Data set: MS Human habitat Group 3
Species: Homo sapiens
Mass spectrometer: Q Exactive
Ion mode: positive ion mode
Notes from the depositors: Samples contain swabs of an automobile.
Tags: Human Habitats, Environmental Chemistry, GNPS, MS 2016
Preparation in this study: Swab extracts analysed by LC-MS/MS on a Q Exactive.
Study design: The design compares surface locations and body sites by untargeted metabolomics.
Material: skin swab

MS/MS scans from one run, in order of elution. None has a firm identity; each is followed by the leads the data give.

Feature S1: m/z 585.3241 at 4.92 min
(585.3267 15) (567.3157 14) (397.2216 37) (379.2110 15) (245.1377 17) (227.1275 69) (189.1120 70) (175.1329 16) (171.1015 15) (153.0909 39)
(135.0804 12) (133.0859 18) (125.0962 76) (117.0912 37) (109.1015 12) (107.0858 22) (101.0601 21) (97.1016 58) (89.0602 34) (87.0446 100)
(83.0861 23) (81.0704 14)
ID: Neutral losses: H2O to 567.3157. Best ion formula, uncertain: C30H49O11+. This ion alone may not settle the call.

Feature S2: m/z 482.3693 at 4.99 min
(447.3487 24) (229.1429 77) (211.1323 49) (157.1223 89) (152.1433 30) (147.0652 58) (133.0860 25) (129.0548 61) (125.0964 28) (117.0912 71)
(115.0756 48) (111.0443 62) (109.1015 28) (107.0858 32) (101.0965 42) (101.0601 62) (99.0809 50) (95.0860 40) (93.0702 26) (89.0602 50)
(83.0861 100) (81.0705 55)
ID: The ion is C24H52NO8+. This scan alone may not settle the call.

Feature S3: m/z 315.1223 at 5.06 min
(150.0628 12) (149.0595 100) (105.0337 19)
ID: Tentatively Diethylene glycol dibenzoate, O=C(OCCOCCOC(=O)c1ccccc1)c1ccccc1 (C18H18O5, [M+H]+).
Ranked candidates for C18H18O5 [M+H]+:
- Diethylene glycol dibenzoate, O=C(OCCOCCOC(=O)c1ccccc1)c1ccccc1 (0.54)
- none of these (0.46)

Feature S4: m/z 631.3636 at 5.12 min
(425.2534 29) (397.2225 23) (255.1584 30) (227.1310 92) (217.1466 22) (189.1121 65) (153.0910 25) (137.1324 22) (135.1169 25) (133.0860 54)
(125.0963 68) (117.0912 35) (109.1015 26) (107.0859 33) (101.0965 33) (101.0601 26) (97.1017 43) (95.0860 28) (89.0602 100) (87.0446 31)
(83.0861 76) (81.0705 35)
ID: Low-mass fragments fit 97.1017 C7H13+, 89.0602 C4H9O2+, 83.0861 C6H11+. Formula: undetermined. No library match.

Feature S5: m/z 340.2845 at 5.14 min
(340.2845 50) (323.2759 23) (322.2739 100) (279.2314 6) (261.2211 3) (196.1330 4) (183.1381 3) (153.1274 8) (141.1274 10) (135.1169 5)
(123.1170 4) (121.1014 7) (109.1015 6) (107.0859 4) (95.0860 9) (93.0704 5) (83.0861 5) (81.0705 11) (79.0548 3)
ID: Neutral losses: H2O to 322.2739. Likely the lipid NAE 18:2;O (C20H37NO3, [M+H]+).

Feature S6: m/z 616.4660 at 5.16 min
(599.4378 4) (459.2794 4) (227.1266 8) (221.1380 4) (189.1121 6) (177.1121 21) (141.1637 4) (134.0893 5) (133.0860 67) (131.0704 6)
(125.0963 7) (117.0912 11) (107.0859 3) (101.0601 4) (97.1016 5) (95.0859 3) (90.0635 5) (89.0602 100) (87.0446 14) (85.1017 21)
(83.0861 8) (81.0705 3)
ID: [M+NH4]+ of C30H62O11; a weak lead is CCCCCCCCCCOCCOCCOCCOCCOCCOCCOCCOCCOCCOCCO or something close to it.
Ranked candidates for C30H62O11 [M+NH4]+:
- CCCCCCCCCCOCCOCCOCCOCCOCCOCCOCCOCCOCCOCCO (0.58)
- none of these (0.42)

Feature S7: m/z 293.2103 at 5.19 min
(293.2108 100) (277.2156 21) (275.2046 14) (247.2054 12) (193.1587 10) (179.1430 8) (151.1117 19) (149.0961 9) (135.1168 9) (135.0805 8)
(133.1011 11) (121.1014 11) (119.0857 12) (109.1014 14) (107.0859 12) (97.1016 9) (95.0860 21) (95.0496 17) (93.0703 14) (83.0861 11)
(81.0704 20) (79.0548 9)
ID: Neutral losses: CH2O2 to 247.2054. The ion is C18H29O3+. Likely class: Fatty Acyls.

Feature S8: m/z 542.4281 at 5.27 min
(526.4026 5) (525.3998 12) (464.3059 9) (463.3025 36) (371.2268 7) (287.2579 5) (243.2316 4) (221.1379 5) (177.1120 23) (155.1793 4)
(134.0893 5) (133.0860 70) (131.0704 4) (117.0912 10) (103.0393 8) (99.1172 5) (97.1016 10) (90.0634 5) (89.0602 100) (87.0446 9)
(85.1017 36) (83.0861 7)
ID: C27H60NO9+; most likely C27H56O9 as [M+NH4]+. No structure assigned. Likely class: Organooxygen compounds.
Ranked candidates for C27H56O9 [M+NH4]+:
- CCCCCCCCCCCOCCOCCOCCOCCOCCOCCOCCOCCO (0.37)
- CC(C)CCCCCCCCOCCOCCOCCOCCOCCOCCOCCOCCO (in silico) (0.03)
- none of these (0.60)
